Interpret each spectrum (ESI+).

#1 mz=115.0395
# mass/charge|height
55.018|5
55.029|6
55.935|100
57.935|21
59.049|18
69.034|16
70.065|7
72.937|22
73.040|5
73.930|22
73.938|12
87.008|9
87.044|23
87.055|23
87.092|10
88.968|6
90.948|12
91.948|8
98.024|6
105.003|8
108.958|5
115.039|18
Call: Losses from the precursor: CO to 87.044, CH2O2 to 69.034. Fragments with one fitting formula: 87.044 C4H7O2+, 87.008 C3H3O3+, 73.040 C2H5N2O+, 69.034 C4H5O+, 59.049 C3H7O+, 55.029 C2H3N2+, 55.018 C3H3O+. No confident formula. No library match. Eluted at 2.2 min.

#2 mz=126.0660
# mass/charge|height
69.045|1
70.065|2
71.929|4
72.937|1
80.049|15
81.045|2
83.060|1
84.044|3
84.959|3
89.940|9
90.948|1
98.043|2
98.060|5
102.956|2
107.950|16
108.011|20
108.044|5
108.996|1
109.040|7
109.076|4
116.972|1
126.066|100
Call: Ion C5H8N3O+, likely [M+H]+ of C5H7N3O; structure open. Eluted at 2.2 min.

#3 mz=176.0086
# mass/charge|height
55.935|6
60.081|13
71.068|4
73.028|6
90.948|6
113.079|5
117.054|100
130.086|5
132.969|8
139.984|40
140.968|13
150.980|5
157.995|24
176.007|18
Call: No confident formula. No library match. Eluted at 2.2 min.

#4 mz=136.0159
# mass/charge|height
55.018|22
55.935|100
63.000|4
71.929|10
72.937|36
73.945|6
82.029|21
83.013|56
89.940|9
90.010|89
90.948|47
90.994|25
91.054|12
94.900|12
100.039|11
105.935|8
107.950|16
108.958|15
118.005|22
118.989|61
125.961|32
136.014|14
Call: Likely inorganic or metal-containing ion. A better scan would help confirm this. Eluted at 2.2 min.

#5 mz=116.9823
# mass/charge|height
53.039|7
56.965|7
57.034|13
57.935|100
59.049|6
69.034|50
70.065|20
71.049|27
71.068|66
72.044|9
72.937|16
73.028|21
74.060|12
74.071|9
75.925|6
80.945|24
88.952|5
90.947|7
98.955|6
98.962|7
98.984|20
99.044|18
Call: Best ion formula, uncertain: CH3ClN2NaO+. This ion alone may not settle the call. Much of the strong signal is not assigned to this ion. Eluted at 2.2 min.

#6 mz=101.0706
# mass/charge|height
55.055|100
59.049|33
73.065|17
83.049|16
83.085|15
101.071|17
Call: Ion C4H9N2O+, likely [M+H]+ of C4H8N2O; structure open. Eluted at 2.2 min.

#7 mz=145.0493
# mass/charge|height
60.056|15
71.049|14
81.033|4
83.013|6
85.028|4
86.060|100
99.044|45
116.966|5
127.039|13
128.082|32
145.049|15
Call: Ion formula C6H9O4+; adduct and structure open. Eluted at 2.3 min.

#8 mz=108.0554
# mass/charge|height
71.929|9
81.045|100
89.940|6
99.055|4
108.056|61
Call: Ion C5H6N3+, likely [M+H]+ of C5H5N3; structure open. Eluted at 2.3 min.
Annotated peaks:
- 81.045 C4H5N2+ (loss of HCN)
- 108.056 C5H6N3+ precursor
Possible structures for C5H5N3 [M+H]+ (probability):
- 2-(1H-pyrazol-5-yl)acetonitrile, N#CCc1ccn[nH]1 0.07
- 2-(1H-imidazol-5-yl)acetonitrile, N#CCc1cnc[nH]1 0.07
- something else 0.86

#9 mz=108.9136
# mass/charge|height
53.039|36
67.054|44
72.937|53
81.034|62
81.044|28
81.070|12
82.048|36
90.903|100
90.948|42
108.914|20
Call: Likely iron adduct ion: FeH2OCl+. Eluted at 2.3 min.

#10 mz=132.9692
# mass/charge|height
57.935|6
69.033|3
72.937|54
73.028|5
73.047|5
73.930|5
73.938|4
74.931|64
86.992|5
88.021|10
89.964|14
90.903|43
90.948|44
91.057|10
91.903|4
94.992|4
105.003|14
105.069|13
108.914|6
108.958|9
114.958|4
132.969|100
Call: Likely inorganic or metal-containing ion. Eluted at 2.3 min.

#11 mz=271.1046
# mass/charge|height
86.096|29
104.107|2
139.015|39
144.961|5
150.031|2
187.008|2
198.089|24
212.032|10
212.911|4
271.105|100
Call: Best ion formula, uncertain: C13H16N2NaO3+. This ion alone may not settle the call. Eluted at 2.3 min.
Annotated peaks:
- 86.096 C5H12N+ (loss of C8H4NNaO3)
- 150.031 C9H5NNa+ (loss of C4H11NO3)
- 198.089 C11H13NNaO+ (loss of C2H3NO2)
- 212.032 C10H7NNaO3+ (loss of C3H9N)
- 271.105 C13H16N2NaO3+ precursor

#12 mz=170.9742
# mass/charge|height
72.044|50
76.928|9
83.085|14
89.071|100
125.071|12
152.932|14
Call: No confident formula. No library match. Eluted at 2.3 min.

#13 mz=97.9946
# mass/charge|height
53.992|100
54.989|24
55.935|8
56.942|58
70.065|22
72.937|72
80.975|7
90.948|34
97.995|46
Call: Losses from the precursor: HNCO to 54.989. No confident formula. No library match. Eluted at 2.3 min.

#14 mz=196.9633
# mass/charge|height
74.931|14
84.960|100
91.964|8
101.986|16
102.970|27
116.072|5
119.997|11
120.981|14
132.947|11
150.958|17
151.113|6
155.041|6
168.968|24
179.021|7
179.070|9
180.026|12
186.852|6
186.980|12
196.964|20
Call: Likely inorganic or metal-containing ion. Eluted at 2.3 min.

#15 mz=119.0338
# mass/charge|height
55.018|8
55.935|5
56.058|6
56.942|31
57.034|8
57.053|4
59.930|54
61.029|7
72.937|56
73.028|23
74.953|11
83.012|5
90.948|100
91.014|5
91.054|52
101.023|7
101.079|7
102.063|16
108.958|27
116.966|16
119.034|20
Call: Ion C4H7O4+, likely [M+H]+ of C4H6O4; structure open. Much of the strong signal is not assigned to this ion. Eluted at 2.3 min.

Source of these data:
Source: Homo sapiens
Sample: material: serum; method: LC-MS/MS positive, data-dependent MS2 setting IE2
Data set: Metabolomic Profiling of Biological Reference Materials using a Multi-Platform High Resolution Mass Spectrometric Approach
Keywords: Metabolomics, Biofluid
Repository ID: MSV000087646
